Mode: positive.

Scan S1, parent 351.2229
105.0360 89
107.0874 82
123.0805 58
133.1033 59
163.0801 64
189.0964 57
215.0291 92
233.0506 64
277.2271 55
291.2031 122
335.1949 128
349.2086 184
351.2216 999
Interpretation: Tentative composition C17H32N2NaO4+. Another ion of the same compound would help confirm this. Eluted at 330 s.

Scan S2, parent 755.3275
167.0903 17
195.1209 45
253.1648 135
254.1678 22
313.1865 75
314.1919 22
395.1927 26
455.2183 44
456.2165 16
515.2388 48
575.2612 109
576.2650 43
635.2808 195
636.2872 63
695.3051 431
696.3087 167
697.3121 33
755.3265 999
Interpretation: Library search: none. Formula: undetermined. Precursor loses C2H4O2 to 695.3051, C6H12O6 to 575.2612. Eluted at 331 s.

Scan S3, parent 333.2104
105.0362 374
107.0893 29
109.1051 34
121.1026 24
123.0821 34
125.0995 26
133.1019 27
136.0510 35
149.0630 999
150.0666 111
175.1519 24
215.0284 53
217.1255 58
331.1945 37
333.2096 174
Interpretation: Tentative composition C20H29O4+. This scan alone may not settle the call. Much of the strong signal is not assigned to this ion. Eluted at 337 s.

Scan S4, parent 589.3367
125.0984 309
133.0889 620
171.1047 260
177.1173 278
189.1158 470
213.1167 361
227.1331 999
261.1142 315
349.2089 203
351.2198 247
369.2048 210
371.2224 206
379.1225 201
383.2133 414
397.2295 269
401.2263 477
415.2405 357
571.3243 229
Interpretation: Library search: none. Formula: undetermined. Precursor loses H2O to 571.3243. Eluted at 338 s.

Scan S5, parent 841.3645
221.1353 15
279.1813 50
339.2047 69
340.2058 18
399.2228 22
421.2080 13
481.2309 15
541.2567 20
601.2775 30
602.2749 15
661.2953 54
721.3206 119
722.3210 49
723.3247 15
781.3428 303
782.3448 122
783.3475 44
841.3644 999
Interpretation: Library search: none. Formula: undetermined. Precursor loses C2H4O2 to 781.3428, C6H12O6 to 661.2953. Eluted at 343 s.

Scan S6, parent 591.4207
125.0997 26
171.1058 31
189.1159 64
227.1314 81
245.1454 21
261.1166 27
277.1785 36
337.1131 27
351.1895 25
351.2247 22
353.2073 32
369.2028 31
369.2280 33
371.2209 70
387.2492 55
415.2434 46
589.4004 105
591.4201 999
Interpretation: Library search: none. Formula: undetermined. Eluted at 344 s.

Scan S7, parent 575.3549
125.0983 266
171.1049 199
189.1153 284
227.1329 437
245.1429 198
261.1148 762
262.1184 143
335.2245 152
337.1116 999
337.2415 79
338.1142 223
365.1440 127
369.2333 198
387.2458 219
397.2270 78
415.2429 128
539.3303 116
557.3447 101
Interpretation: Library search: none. Formula: undetermined. Precursor loses H2O to 557.3447, 2 H2O to 539.3303. Eluted at 344 s.

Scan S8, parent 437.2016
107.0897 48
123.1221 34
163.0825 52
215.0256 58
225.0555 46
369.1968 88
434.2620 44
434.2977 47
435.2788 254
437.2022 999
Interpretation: Tentative composition C23H30N2NaO5+. Another ion of the same compound would help confirm this. Eluted at 348 s.

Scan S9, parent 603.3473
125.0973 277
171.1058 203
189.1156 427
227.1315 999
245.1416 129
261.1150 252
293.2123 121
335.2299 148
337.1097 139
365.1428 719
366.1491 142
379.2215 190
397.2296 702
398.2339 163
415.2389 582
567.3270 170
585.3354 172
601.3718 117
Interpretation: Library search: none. Formula: undetermined. Precursor loses H2O to 585.3354, 2 H2O to 567.3270. Eluted at 352 s.

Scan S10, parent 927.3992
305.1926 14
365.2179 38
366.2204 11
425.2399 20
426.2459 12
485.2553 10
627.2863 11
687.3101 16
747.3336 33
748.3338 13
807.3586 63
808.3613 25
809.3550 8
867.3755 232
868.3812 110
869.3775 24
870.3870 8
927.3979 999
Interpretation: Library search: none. Formula: undetermined. Precursor loses C2H4O2 to 867.3755, C6H12O6 to 747.3336. Eluted at 353 s.

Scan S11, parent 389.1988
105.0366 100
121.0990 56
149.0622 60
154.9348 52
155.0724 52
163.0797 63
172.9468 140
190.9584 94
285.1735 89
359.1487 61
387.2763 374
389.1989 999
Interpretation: Tentative composition C20H30NaO6+. This scan alone may not settle the call. Eluted at 357 s.

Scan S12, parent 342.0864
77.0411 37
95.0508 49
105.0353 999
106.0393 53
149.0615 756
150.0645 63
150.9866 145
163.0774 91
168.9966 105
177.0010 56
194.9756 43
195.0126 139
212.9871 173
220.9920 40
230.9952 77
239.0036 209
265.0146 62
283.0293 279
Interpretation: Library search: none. Formula candidates: C10H21N3O6PS+ (score 0.27, explains 100%). Eluted at 359 s.

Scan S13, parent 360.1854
105.0351 284 C7H5O+
106.0379 22
149.0616 999 C9H9O2+
150.0649 142
163.0765 21
Interpretation: Tentative composition C20H26NO5+. Eluted at 361 s.

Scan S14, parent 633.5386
105.0354 26
149.0615 999 C9H9O2+
150.0649 92
155.1456 24
245.2286 53 C18H29+
263.2404 94 C18H31O+
281.2515 172
282.2548 39
299.2619 121 C18H35O3+
300.2664 25
315.1266 35
Interpretation: Tentative composition C36H73O8+. This scan alone may not settle the call. Eluted at 364 s.
Candidates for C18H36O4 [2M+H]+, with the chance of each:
  9,10-Dihydroxystearic acid, CCCCCCCCC(O)C(O)CCCCCCCC(=O)O: 0.30
  1-[(2S,5R)-5-ethyloxolan-2-yl]dodecane-1,4,5-triol, CCCCCCCC(O)C(O)CCC(O)C1CCC(CC)O1: 0.03
  none of these: 0.67

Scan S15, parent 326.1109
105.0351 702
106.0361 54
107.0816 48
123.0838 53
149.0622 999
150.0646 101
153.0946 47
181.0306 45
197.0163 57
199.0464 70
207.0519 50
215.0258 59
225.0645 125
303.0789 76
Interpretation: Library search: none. Formula candidates: C15H15F3N3O2+ (score 0.46, explains 85%). Eluted at 368 s.

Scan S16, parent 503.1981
99.0469 33
105.0349 117 C7H5O+
149.0616 999 C9H9O2+
150.0644 104
193.0874 39
282.0881 59
337.1304 25
501.3435 39
Interpretation: Ion C26H31O10+, likely [M+H]+ of C26H30O10; structure open. This scan alone may not settle the call. Eluted at 371 s.
Candidates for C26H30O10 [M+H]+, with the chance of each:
  O=C(CCC(=O)OCCOCCOC(=O)c1ccccc1)OCCOCCOC(=O)c1ccccc1 (in silico): 0.18
  none of these: 0.82

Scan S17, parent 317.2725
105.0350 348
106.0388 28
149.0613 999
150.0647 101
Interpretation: Ion formula C18H37O4+; adduct and structure open. This scan alone may not settle the call. Much of the strong signal is not assigned to this ion. Eluted at 373 s.

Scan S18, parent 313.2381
105.0348 322 C7H5O+
149.0611 999 C9H9O2+ (loss of C9H24O2)
150.0643 54
293.2132 29
313.2386 157 precursor
Interpretation: Tentative composition C18H33O4+. This spectrum alone may not be enough to confirm it. Eluted at 377 s.

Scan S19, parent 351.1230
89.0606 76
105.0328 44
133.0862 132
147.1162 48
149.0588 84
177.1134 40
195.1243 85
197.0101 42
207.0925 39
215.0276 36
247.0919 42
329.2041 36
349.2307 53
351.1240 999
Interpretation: Ion formula C21H19O5+; adduct and structure open. This scan alone may not settle the call. Eluted at 380 s.

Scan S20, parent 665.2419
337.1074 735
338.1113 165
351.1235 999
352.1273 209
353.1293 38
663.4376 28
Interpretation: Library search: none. Formula candidates: C32H41O15+ (score 0.39, explains 89%). Eluted at 381 s.

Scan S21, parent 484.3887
85.1025 241 C6H13+
89.0617 999 C4H9O2+
109.1025 189 C8H13+
133.0852 880 C6H13O3+
149.0608 232 C9H9O2+
177.1125 546 C8H17O4+
221.1439 155
273.2491 158
280.2602 181
321.2417 169
327.2015 322 C14H31O8+ (loss of C10H23N)
401.3086 312
419.3180 496
429.3073 597
447.3066 402
465.2917 156
465.3242 387
467.3545 164 C24H51O8+ (loss of NH3)
Interpretation: Ion C24H54NO8+, likely [M+NH4]+ of C24H50O8; structure open. This scan alone may not settle the call. Eluted at 384 s.
Candidates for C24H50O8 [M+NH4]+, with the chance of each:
  CCCCCCCCCCOCCOCCOCCOCCOCCOCCOCCO: 0.29
  none of these: 0.71

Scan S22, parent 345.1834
105.0344 537 C7H5O+
106.0362 69
119.0474 64
149.0618 154 C9H9O2+ (loss of C6H22NaO3P)
163.0766 582 C10H11O2+ (loss of C5H20NaO3P)
164.0783 49
215.0465 92 C7H13NaO4P+ (loss of C8H18O)
233.0582 134 C7H15NaO5P+ (loss of C8H16)
289.1190 579 C11H23NaO5P+ (loss of C4H8)
290.1226 50
345.1833 999 precursor
Interpretation: Tentative composition C15H31NaO5P+. This scan alone may not settle the call. Eluted at 386 s.
Candidates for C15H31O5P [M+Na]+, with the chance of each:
  butyl 3-dibutoxyphosphorylpropanoate, CCCCOC(=O)CCP(=O)(OCCCC)OCCCC: 0.29
  butyl 2-dibutoxyphosphorylpropanoate, CCCCOC(=O)C(C)P(=O)(OCCCC)OCCCC: 0.04
  none of these: 0.67

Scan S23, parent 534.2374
105.0339 71 C7H5O+
149.0609 999 C9H9O2+
150.0640 86
193.0884 75
347.1126 21
351.1457 31
531.3702 84
532.3682 28
Interpretation: Ion C27H36NO10+, likely [M+NH4]+ of C27H32O10; structure open. Class: Benzene and substituted derivatives. This scan alone may not settle the call. Eluted at 386 s.
Candidates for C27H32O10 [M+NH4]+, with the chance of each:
  O=C(CCCC(=O)OCCOCCOC(=O)c1ccccc1)OCCOCCOC(=O)c1ccccc1 (in silico): 0.13
  CC(CC(=O)OCCOCCOC(=O)c1ccccc1)C(=O)OCCOCCOC(=O)c1ccccc1 (in silico): 0.03
  none of these: 0.84

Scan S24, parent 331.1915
105.0344 331 C7H5O+
106.0371 23
119.0509 62 C8H7O+
149.0608 999 C9H9O2+ (loss of C9H19NaO2)
150.0630 143
151.0634 22
163.0763 115 C10H11O2+ (loss of C8H17NaO2)
331.1931 33
Interpretation: Tentatively 2-(2-heptoxyethoxy)ethyl benzoate, CCCCCCCOCCOCCOC(=O)c1ccccc1 (C18H28O4, [M+Na]+). Eluted at 389 s.
Candidates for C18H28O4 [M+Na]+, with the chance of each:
  2-(2-heptoxyethoxy)ethyl benzoate, CCCCCCCOCCOCCOC(=O)c1ccccc1: 0.58
  none of these: 0.42

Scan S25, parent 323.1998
98.9851 55 H4O4P+
105.0345 25
109.0067 73 C2H6O3P+
110.9846 45 CH4O4P+
137.0005 999 C3H6O4P+ (loss of C12H26O)
138.0059 25
138.9803 91 C2H4O5P+ (loss of C13H28)
155.0107 124 C3H8O5P+ (loss of C12H24)
156.9910 154
211.0749 37
215.0231 30
Interpretation: Ion C15H32O5P+, likely [M+H]+ of C15H31O5P; structure open. Eluted at 392 s.
Candidates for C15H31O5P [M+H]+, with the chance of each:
  butyl 3-dibutoxyphosphorylpropanoate, CCCCOC(=O)CCP(=O)(OCCCC)OCCCC: 0.35
  butyl 2-dibutoxyphosphorylpropanoate, CCCCOC(=O)C(C)P(=O)(OCCCC)OCCCC: 0.07
  none of these: 0.58

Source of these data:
Instrument: maXis
Method: C18 RP-UPLC maXis Impact positive mode
Run type: blank
